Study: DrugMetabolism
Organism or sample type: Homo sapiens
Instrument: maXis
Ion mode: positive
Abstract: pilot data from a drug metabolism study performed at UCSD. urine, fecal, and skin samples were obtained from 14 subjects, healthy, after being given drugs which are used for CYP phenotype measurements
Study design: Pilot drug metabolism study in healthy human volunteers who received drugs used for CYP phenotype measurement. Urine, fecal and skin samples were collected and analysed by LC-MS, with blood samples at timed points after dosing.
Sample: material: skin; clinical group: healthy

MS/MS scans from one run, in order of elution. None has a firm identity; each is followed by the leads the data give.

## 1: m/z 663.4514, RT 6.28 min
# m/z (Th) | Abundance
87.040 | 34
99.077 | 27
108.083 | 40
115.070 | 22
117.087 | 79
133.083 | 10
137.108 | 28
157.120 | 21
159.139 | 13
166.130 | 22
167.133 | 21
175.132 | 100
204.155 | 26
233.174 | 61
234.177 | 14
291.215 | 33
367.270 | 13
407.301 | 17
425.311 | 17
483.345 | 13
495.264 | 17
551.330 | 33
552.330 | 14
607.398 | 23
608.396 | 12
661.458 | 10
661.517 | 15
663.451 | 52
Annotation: Composition C42H64O4P+; not identified further. A better scan would help confirm this. Some main peaks are unassigned, so the spectrum may be mixed.

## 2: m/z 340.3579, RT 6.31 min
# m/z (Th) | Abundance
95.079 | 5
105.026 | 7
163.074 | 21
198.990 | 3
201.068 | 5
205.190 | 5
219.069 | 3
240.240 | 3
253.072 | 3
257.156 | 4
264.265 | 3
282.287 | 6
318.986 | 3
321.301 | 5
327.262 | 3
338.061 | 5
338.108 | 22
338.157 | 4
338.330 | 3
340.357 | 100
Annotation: Tentative composition C22H46NO+. A better scan would help confirm this.

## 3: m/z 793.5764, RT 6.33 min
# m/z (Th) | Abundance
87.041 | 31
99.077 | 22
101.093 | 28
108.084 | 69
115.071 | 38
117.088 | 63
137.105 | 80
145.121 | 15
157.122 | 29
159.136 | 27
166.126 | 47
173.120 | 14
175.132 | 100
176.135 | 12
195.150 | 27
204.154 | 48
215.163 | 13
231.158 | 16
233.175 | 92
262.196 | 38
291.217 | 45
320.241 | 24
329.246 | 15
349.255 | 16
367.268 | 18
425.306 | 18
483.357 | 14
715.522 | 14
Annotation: Tentative composition C44H83NaO8P+. Another ion of the same compound would help confirm this.

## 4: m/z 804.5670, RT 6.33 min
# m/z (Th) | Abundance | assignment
101.094 | 22 | 
115.071 | 22 | 
117.088 | 100 | 
157.102 | 29 | C12H13+
157.120 | 28 | 
175.132 | 76 | C9H19O3+
186.124 | 67 | C8H16N3O2+
214.137 | 22 | 
215.145 | 52 | 
233.175 | 53 | 
244.166 | 66 | 
264.182 | 27 | 
273.186 | 34 | C18H25O2+
302.212 | 42 | C19H28NO2+
331.222 | 33 | 
331.734 | 24 | 
389.257 | 49 | 
447.288 | 42 | 
505.333 | 50 | C25H50N2O6P+
563.375 | 26 | C28H56N2O7P+
619.398 | 22 | 
621.418 | 40 | C36H62O6P+
679.452 | 27 | 
737.503 | 50 | C44H70N2O5P+ (loss of CH9NO2)
795.542 | 23 | 
800.535 | 29 | 
801.040 | 33 | 
801.536 | 27 | 
Annotation: Tentative composition C45H79N3O7P+. Another ion of the same compound would help confirm this.

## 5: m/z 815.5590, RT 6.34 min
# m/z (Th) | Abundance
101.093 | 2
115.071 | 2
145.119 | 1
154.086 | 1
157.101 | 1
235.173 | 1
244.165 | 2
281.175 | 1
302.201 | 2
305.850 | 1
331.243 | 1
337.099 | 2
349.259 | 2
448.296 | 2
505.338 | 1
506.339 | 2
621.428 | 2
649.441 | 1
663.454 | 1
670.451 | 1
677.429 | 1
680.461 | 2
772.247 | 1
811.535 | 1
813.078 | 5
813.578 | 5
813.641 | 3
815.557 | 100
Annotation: Tentative composition C46H81NaO8P+. Another ion of the same compound would help confirm this.

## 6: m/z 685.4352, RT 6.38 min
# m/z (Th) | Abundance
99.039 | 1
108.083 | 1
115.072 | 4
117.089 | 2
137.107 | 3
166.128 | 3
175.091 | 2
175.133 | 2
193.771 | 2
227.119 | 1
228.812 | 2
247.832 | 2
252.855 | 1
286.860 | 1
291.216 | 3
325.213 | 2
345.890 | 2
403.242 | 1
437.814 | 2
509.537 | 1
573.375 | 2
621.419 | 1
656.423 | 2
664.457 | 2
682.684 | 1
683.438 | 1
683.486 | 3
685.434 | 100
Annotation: Composition C42H63NaO4P+; not identified further. Another ion of the same compound would help confirm this.

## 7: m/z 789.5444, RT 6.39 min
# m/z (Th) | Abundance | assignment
87.040 | 41 | 
99.077 | 35 | 
101.094 | 47 | C6H13O+
108.082 | 65 | 
115.072 | 31 | 
117.089 | 80 | C6H13O2+
124.085 | 44 | 
125.085 | 16 | 
137.104 | 33 | 
157.122 | 20 | C9H17O2+
166.128 | 52 | 
175.133 | 85 | C9H19O3+
195.149 | 22 | 
200.122 | 15 | 
204.154 | 57 | 
215.163 | 14 | C12H23O3+
231.158 | 13 | C12H23O4+
233.174 | 100 | C12H25O4+
262.196 | 25 | 
291.218 | 38 | C15H31O5+
291.716 | 13 | 
320.238 | 13 | 
349.262 | 26 | 
425.312 | 22 | 
483.348 | 17 | C31H47O4+
541.396 | 15 | C31H58O5P+
663.453 | 20 | 
664.460 | 17 | 
Annotation: Tentative composition C46H78O8P+. Another ion of the same compound would help confirm this.

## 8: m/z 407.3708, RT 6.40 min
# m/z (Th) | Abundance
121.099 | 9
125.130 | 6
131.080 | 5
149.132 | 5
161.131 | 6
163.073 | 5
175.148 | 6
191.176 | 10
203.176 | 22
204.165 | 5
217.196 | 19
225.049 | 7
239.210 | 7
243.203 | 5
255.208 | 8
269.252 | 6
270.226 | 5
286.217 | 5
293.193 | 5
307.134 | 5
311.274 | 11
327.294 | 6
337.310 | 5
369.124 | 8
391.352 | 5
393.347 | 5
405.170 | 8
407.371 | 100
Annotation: Fragments with one fitting formula: 149.132 C11H17+, 131.080 C5H11N2O2+.

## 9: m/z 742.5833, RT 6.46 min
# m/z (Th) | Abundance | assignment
116.074 | 11 | 
138.107 | 14 | 
166.134 | 18 | 
175.134 | 35 | C9H19O3+
187.064 | 11 | 
205.148 | 14 | 
213.789 | 13 | 
239.095 | 15 | 
262.254 | 100 | C18H32N+
263.254 | 11 | 
280.268 | 16 | 
280.996 | 13 | 
282.271 | 13 | 
299.064 | 12 | 
433.288 | 14 | 
433.313 | 12 | C23H45O7+
503.109 | 11 | 
544.515 | 41 | 
545.509 | 28 | 
547.519 | 19 | C40H67+
562.527 | 51 | C40H68N+
563.525 | 41 | 
564.524 | 20 | 
722.668 | 13 | 
724.568 | 78 | C42H78NO8+ (loss of H2O)
725.575 | 74 | 
740.566 | 12 | 
742.573 | 15 | 
Annotation: Probably HexCer 36:2;O3, C42H79NO9, as [M+H]+.

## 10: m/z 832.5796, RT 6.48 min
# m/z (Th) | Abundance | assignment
81.027 | 32 | 
99.077 | 36 | 
101.092 | 36 | 
115.072 | 54 | 
117.088 | 38 | 
156.098 | 25 | 
157.103 | 49 | 
157.118 | 41 | 
175.130 | 46 | 
186.123 | 100 | 
215.146 | 68 | 
233.172 | 46 | C12H25O4+
244.165 | 74 | 
273.185 | 57 | C18H25O2+
302.204 | 53 | 
330.215 | 26 | C17H33NO3P+
331.232 | 65 | 
389.254 | 46 | 
505.351 | 52 | 
563.380 | 25 | 
564.367 | 26 | C28H55NO8P+
621.418 | 56 | 
679.462 | 31 | C39H68O7P+
680.456 | 26 | C38H67NO7P+
735.489 | 30 | C42H72O8P+ (loss of C6H11N)
737.510 | 43 | C42H74O8P+ (loss of C6H9N)
829.565 | 41 | 
830.062 | 26 | 
Annotation: Tentatively the lipid PC 40:7 (C48H82NO8P, [M+H]+). A better scan would help confirm this.

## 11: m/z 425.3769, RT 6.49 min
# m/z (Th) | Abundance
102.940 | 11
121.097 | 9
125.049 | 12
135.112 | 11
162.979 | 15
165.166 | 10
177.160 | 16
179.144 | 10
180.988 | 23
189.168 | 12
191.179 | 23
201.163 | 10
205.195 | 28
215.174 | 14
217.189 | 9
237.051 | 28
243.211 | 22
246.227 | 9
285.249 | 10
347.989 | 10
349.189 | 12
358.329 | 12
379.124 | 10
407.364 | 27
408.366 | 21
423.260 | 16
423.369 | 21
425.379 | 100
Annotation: Tentative composition C30H49O+. Some main peaks are unassigned, so the spectrum may be mixed.

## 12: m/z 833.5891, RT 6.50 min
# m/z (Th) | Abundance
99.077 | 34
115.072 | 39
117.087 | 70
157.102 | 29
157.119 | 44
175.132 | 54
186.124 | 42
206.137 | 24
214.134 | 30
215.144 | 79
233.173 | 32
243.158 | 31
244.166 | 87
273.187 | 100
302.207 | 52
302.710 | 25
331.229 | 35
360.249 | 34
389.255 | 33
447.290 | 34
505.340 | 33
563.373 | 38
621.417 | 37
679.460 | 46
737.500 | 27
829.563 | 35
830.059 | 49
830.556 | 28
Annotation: Tentative composition C48H83NO8P+. What was isolated is the M+1 isotope of that ion.

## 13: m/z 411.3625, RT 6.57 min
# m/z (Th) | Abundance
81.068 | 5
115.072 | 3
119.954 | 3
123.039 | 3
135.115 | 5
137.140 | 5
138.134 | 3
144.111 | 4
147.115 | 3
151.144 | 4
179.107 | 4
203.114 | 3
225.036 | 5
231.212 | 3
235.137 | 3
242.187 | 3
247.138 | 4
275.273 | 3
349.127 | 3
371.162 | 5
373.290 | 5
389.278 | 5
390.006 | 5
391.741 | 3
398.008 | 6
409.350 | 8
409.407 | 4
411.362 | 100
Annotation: Tentative composition C29H47O+. A better scan would help confirm this.

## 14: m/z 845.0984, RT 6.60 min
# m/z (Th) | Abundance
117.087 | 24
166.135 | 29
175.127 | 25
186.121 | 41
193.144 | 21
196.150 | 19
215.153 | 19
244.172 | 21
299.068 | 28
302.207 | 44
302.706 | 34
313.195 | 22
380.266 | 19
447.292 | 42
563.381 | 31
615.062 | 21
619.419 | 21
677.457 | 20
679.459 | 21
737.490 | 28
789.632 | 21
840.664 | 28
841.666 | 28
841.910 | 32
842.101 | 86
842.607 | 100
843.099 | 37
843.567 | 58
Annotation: Not annotated.

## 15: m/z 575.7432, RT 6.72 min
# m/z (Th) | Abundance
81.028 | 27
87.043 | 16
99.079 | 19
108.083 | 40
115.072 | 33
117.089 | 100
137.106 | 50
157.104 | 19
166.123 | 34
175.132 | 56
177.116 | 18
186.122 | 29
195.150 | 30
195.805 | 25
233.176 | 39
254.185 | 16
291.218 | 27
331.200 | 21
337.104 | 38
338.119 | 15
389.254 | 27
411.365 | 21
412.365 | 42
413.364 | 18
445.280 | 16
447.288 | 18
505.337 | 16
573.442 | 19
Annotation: Fragments with one fitting formula: 166.123 C10H16NO+, 87.043 C4H7O2+.
